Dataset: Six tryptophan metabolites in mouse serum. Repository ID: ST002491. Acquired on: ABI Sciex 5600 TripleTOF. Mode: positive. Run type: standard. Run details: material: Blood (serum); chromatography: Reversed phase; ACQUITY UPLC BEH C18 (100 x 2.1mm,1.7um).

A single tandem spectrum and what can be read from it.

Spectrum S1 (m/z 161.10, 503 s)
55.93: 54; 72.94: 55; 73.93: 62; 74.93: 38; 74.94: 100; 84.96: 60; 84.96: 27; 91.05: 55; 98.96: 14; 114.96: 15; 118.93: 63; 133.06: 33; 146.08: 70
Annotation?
Reads as inorganic or metal-containing ion. A better scan would help confirm this.
